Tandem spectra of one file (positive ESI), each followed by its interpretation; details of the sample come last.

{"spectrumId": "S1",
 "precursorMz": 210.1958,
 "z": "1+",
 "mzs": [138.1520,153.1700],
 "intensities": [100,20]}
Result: The ion is C12H24N3+. This scan alone may not settle the call. Much of the strong signal is not assigned to this ion. tR 1435 s.

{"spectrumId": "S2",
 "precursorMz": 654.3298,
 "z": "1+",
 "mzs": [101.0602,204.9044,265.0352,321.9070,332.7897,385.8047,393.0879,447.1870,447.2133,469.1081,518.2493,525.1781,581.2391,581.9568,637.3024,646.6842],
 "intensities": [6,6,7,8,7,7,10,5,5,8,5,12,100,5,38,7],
 "ion": ["C5H9O2+","","","","","","","","","","","C25H35O8P2+","C29H43O8P2+ loss of C4H11N","","C33H51O8P2+ loss of NH3",""]}
Result: Tentative composition C33H54NO8P2+. (p = 0.58). tR 1441 s.
Chance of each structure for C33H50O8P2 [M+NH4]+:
33% CC(C)(C)c1ccc(OP2(=O)OCC3(CO2)COP(=O)(Oc2ccc(C(C)(C)C)cc2C(C)(C)C)OC3)c(C(C)(C)C)c1
67% none of these

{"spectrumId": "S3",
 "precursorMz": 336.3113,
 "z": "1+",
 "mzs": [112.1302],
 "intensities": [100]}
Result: The ion is C19H38N5+. This scan alone may not settle the call. Much of the strong signal is not assigned to this ion. tR 1441 s.

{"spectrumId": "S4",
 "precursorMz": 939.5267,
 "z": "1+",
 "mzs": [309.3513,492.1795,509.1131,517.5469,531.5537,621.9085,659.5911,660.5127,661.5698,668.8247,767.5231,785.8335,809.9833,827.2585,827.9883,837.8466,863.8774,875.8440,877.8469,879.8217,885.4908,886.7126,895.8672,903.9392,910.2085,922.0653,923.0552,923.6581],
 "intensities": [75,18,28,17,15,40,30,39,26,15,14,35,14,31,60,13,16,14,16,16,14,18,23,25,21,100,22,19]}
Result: Tentative composition C47H80NaO17+. tR 1442 s.

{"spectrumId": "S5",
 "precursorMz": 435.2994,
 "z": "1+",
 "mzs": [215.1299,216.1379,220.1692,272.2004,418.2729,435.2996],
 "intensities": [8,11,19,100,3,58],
 "ion": ["","C14H18NO+","C14H22NO+","C18H26NO+","","precursor"]}
Result: Likely formula C28H38N2O2 ([M+H]+, ion C28H39N2O2+). (p = 0.89). tR 1444 s.

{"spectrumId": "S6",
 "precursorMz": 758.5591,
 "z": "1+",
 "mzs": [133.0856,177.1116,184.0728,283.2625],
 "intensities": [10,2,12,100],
 "ion": ["C6H13O3+","","C9H12O4+•","C18H35O2+"]}
Result: Likely CCCCCCCCCCCCCCCC(=O)OCCOCCOCCOCCOCCOCCOCCOCCOCCOCCOCCO or a close isomer (C38H76O13, [M+NH4]+). (p = 0.74). tR 1445 s.
Chance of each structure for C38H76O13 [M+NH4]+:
74% CCCCCCCCCCCCCCCC(=O)OCCOCCOCCOCCOCCOCCOCCOCCOCCOCCOCCO
26% none of these

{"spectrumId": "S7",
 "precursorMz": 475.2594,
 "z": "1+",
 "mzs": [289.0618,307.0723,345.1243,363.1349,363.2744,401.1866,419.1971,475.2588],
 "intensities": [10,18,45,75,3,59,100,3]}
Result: Losses from the precursor: C4H8 to 419.1971. Ranked ion formulas (unconfirmed): C26H39N2O4S+ 0.29. tR 1447 s.

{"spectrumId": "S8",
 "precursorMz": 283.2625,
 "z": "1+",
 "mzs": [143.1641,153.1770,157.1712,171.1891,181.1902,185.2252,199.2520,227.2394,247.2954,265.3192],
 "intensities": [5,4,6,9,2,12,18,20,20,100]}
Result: The ion is C18H35O2+. This scan alone may not settle the call. Much of the strong signal is not assigned to this ion. tR 1449 s.

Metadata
Sample origin: Homo sapiens
MS platform: LTQ Orbitrap Velos
Method: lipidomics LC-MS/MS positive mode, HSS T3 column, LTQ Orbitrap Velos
Treatment: mock infection
Material: primary human airway epithelial cells
Time: 12 h
Dataset: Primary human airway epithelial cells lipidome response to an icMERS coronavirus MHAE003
